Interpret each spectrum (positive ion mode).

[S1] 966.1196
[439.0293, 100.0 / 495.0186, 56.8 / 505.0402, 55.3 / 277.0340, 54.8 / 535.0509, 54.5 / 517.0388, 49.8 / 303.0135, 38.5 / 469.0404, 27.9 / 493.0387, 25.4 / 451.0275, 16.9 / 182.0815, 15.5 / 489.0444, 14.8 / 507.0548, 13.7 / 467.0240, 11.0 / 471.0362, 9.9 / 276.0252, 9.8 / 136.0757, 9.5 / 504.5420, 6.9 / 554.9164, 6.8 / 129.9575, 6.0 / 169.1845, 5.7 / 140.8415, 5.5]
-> [M+NH4]+ of C42H28O26; a weak lead is O=C1OCC2OC(=O)c3cc(O)c(O)c(O)c3-c3c(O)c(O)c(O)c4c3C(=O)OC(C3CC(O)c5c(O)c(O)c(O)c-4c5C(=O)O3)C2OC(=O)c2cc(O)c(O)c(O)c2-c2c1cc(O)c(O)c2O or something close to it. Likely class: Tannins. It comes off at 2.0 min.
Assigned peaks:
- 182.0815 C9H12NO3+
- 277.0340 C13H9O7+
- 439.0293 C21H11O11+
- 469.0404 C22H13O12+
- 505.0402 C25H13O12+
- 535.0509 C26H15O13+

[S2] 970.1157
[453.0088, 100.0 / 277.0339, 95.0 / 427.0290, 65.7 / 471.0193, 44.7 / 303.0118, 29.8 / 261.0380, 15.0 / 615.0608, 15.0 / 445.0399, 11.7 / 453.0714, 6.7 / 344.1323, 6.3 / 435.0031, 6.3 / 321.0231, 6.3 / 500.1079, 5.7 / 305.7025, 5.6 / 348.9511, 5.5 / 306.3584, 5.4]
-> [M+NH4]+ of C41H28O27; a weak lead is O=C(O)c1cc(O)c(O)c(O)c1Oc1cc2c(c(O)c1O)-c1c(cc(O)c(O)c1O)C(=O)OC1C(COC2=O)OC(O)C2OC(=O)c3cc(O)c(O)c(O)c3-c3c(cc(O)c(O)c3O)C(=O)OC21 or something close to it. Likely class: Tannins. It comes off at 2.0 min.
Assigned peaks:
- 277.0339 C13H9O7+
- 427.0290 C20H11O11+
- 435.0031 C14H11O16+
- 445.0399 C20H13O12+
- 471.0193 C21H11O13+
- 615.0608 C27H19O17+

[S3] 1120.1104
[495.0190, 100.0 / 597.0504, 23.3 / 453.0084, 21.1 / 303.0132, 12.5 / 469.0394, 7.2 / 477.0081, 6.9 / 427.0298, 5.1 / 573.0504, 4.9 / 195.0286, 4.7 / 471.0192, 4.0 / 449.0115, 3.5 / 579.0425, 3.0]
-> Ion C48H34NO31+, likely [M+NH4]+ of C48H30O31; structure open. Likely class: Tannins. It comes off at 2.5 min.
Assigned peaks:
- 195.0286 C9H7O5+
- 427.0298 C20H11O11+
- 469.0394 C22H13O12+
- 471.0192 C21H11O13+
Possible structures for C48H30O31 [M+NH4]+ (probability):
- 0.16 O=C(O)c1cc(O)c(O)c(O)c1Oc1cc2c(c(O)c1O)-c1c(cc(O)c(O)c1O)C(=O)OCC1OC(=O)c3cc(O)c(O)c(O)c3-c3c(O)c(O)c(O)c4c3C(=O)OC(C1OC2=O)C1OC(=O)c2c-4c(O)c(O)c(O)c2C1O
- 0.04 O=C(O)c1cc(O)c(O)c(O)c1Oc1c(O)cc2c(c1O)-c1c(cc(O)c(O)c1O)C(=O)OCC1OC(=O)c3cc(O)c(O)c(O)c3-c3c(O)c(O)c(O)c4c3C(=O)OC(C1OC2=O)C1OC(=O)c2c-4c(O)c(O)c(O)c2C1O
- 0.80 something else

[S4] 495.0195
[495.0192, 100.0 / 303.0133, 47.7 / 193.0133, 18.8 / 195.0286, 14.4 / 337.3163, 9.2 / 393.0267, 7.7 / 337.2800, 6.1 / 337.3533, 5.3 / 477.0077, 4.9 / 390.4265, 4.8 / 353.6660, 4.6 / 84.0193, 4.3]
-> Ion C23H11O13+, likely [M+H]+ of C23H10O13; structure open. It comes off at 2.5 min.

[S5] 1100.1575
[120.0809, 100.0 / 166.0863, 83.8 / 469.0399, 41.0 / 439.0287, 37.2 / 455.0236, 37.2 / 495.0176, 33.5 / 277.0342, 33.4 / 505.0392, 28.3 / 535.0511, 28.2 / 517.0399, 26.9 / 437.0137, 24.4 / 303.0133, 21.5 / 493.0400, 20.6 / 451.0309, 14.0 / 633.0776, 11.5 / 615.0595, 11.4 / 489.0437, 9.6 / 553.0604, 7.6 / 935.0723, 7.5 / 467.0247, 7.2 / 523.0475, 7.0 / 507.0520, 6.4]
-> Fragments with one fitting formula: 166.0863 C9H12NO2+, 120.0809 C8H10N+. Commonly read as 120.0809 (phenylalanine immonium), though other structures fit. It comes off at 2.6 min.

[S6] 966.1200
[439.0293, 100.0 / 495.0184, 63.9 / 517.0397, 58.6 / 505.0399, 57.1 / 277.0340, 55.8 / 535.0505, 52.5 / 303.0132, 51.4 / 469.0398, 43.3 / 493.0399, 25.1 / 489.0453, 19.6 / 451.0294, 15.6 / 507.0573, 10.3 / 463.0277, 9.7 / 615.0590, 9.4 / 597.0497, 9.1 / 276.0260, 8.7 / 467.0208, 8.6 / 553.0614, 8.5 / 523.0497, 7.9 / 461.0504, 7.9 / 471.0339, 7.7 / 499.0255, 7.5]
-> [M+NH4]+ of C42H28O26; a weak lead is O=C1OCC2OC(=O)c3cc(O)c(O)c(O)c3-c3c(O)c(O)c(O)c4c3C(=O)OC(C3CC(O)c5c(O)c(O)c(O)c-4c5C(=O)O3)C2OC(=O)c2cc(O)c(O)c(O)c2-c2c1cc(O)c(O)c2O or something close to it. It comes off at 3.3 min.
Assigned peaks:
- 277.0340 C13H9O7+
- 439.0293 C21H11O11+
- 461.0504 C24H13O10+
- 469.0398 C22H13O12+
- 489.0453 C25H13O11+
- 493.0399 C24H13O12+
- 505.0399 C25H13O12+
- 507.0573 C25H15O12+
- 535.0505 C26H15O13+
- 553.0614 C26H17O14+
- 597.0497 C27H17O16+

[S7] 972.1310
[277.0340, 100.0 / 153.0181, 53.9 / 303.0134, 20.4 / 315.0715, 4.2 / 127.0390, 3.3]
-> [M+NH4]+ of C41H30O27; a weak lead is O=C(O)c1cc(O)c(Oc2c(C(=O)OC3C(O)OC4COC(=O)c5cc(O)c(O)c(O)c5-c5c(cc(O)c(O)c5O)C(=O)OC4C3OC(=O)c3cc(O)c(O)c(O)c3)cc(O)c(O)c2O)c(O)c1 or something close to it. Likely class: Tannins. It comes off at 3.7 min.
Assigned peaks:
- 153.0181 C7H5O4+
- 277.0340 C13H9O7+
- 315.0715 C13H15O9+

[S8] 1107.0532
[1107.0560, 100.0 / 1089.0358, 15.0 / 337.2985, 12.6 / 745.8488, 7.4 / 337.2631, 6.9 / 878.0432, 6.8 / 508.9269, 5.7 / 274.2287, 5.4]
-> Ion formula C48H28NaO30+; adduct and structure open. This ion alone may not settle the call. It comes off at 3.7 min.

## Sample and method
Species: Quercus suber
Instrument: Orbitrap Fusion
Setting: botanical garden, adult live plants
Material: leaf
Project: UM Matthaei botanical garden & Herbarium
